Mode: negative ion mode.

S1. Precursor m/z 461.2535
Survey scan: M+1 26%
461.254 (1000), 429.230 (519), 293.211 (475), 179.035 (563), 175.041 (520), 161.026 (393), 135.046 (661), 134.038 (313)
The ion is C26H37O7-. A better scan would help confirm this. RT = 369 s CE 30.

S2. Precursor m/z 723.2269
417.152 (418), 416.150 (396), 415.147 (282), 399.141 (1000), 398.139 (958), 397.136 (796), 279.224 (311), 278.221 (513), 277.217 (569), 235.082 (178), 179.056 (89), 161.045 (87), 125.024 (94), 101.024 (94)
Fragments with one fitting formula: 101.024 C4H5O3-. The spectrum may be mixed. RT = 375 s CE 30.

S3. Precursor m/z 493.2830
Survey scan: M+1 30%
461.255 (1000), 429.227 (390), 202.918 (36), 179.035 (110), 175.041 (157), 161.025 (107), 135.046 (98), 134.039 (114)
C27H41O8-; most likely C27H42O8 as [M-H]-. No structure assigned. RT = 361 s CE 30.
Peaks:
  179.035 C9H7O4-
  429.227 C25H33O6-
  461.255 C26H37O7-

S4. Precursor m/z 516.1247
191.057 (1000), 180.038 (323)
[M-H]- of C25H24O12; best candidate, uncertain: 3,4-di-O-caffeoylquinic acid, O=C(C=Cc1ccc(O)c(O)c1)OC1CC(O)(C(=O)O)CC(O)C1OC(=O)C=Cc1ccc(O)c(O)c1. What was isolated is the M+1 isotope of that ion. RT = 369 s CE 30.

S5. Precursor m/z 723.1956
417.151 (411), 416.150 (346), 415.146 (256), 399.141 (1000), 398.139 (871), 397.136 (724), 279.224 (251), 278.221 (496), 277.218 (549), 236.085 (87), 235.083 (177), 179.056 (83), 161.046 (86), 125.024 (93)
Reads as multiply charged ion. This ion alone may not settle the call. The spectrum may be mixed. RT = 374 s CE 30.

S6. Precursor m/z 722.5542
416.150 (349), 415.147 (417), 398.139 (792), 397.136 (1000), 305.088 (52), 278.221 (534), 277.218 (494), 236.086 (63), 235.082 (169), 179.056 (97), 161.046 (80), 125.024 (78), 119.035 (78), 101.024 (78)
Reads as multiply charged ion. This ion alone may not settle the call. The spectrum may be mixed. RT = 373 s CE 30.

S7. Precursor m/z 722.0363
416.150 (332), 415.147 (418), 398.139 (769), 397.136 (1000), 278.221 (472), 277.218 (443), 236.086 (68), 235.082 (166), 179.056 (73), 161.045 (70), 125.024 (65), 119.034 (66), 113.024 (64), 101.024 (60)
Fragments with one fitting formula: 113.024 C5H5O3-, 101.024 C4H5O3-. The spectrum may be mixed. RT = 374 s CE 30.

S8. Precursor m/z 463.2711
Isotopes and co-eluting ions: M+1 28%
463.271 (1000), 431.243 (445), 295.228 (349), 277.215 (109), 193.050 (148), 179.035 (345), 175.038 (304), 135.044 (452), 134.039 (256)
Best ion formula, uncertain: C26H39O7-. A better scan would help confirm this. RT = 369 s CE 30.
Peaks:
  135.044 C8H7O2-
  179.035 C9H7O4-
  193.050 C10H9O4-
  295.228 C18H31O3-
  431.243 C25H35O6-
  463.271 precursor

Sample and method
Organism: Ipomoea batatas
Instrument: Shimadzu LCMS-9030
Study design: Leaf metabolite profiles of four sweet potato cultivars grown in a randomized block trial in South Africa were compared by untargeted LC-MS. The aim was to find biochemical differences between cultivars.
Run details: material: leaves; extract: 80% methanol; method: reversed-phase C18, negative mode, Shimadzu LCMS-9030 qTOF; strain: Blesbok
Dataset: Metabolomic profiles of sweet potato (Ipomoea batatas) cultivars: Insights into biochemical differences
